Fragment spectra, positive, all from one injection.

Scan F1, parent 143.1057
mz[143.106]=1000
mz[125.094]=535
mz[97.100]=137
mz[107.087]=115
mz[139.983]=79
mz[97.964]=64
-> Composition C8H15O2+; not identified further. This scan alone may not settle the call. It comes off at 1.5 min.

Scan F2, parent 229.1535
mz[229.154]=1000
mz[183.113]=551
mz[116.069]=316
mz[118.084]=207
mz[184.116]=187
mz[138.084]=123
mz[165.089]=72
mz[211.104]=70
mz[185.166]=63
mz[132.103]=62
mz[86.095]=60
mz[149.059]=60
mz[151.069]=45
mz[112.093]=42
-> C11H21N2O3+; most likely C11H20N2O3 as [M+H]+. No structure assigned. Class: Carboxylic acids and derivatives. This scan alone may not settle the call. (p = 0.87). It comes off at 1.4 min.
Assigned peaks: 86.095: C5H12N+ (loss of C6H9NO3) | 116.069: C5H10NO2+ (loss of C6H11NO) | 183.113: C9H15N2O2+ (loss of C2H6O) | 229.154: C11H21N2O3+ (precursor)

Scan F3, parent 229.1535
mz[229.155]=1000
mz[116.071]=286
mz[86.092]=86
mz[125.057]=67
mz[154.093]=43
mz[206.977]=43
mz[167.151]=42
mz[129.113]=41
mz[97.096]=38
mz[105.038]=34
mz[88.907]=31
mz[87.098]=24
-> C11H21N2O3+; most likely C11H20N2O3 as [M+H]+. No structure assigned. It comes off at 1.6 min.

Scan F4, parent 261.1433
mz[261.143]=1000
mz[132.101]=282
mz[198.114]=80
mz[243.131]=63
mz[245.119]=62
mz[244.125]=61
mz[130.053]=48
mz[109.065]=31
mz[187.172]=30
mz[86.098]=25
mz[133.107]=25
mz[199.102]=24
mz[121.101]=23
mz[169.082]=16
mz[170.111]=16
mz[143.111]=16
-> [M+H]+ of C11H20N2O5; a weak lead is gamma-Glutamylleucine, CC(C)CC(NC(=O)CCC(N)C(=O)O)C(=O)O or something close to it. Class: Carboxylic acids and derivatives. This scan alone may not settle the call. (p = 0.54). It comes off at 1.4 min.
Assigned peaks: 109.065: C7H9O+ (loss of C4H12N2O4) | 121.101: C9H13+ (loss of C2H8N2O5) | 132.101: C6H14NO2+ (loss of C5H7NO3) | 169.082: C4H13N2O5+ (loss of C7H8) | 261.143: C11H21N2O5+ (precursor)
Ranked candidates for C11H20N2O5 [M+H]+: gamma-Glutamylleucine, CC(C)CC(NC(=O)CCC(N)C(=O)O)C(=O)O 28% | gamma-Glu-Ile, CCC(C)C(NC(=O)CCC(N)C(=O)O)C(=O)O 23% | 2-[[(4S)-4-amino-4-carboxybutanoyl]amino]hexanoic acid, CCCCC(NC(=O)CCC(N)C(=O)O)C(=O)O 6% | not listed 43%

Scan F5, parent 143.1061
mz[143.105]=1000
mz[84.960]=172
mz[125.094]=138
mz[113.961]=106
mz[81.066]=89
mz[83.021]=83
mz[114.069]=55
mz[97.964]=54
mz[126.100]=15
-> C8H15O2+; most likely C8H14O2 as [M+H]+. No structure assigned. It comes off at 1.5 min.

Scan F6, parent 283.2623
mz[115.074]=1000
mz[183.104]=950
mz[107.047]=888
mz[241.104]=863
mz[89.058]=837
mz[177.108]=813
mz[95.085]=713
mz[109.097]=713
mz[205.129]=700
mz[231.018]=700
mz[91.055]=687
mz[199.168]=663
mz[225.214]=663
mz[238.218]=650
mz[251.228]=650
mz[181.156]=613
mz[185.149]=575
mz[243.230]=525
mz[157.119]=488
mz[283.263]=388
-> C18H35O2+; most likely C18H34O2 as [M+H]+. No structure assigned. Some main peaks are unassigned, so the spectrum may be mixed. It comes off at 1.6 min.

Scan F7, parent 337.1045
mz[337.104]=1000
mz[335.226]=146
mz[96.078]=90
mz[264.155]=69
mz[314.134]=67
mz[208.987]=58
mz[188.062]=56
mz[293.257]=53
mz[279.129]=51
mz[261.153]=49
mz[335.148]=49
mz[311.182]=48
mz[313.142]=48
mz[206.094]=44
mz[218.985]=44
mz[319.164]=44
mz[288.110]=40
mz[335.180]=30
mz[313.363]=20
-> Best ion formula, uncertain: C18H18NaO5+. Another ion of the same compound would help confirm this. It comes off at 1.5 min.

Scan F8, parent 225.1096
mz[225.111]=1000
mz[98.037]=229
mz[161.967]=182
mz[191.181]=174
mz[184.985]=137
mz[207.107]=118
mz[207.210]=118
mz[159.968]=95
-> Best ion formula, uncertain: C10H18NaO4+. This scan alone may not settle the call. It comes off at 1.6 min.

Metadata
Organism: Homo sapiens
Acquired on: maXis
Preparation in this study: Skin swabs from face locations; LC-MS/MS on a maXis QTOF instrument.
Study design: Skin swabs from the faces of 6 volunteers were profiled by MS/MS before and during daily use of a facial cleanser. Samples came from several face locations at a washout baseline and at several times after first use and after 2 weeks of use. The design tests how the cleanser changes the skin chemistry over time.
Time: day 1, 24 hours after first use
Treatment: Colgate facial cleanser
Material: facial skin swab
Project: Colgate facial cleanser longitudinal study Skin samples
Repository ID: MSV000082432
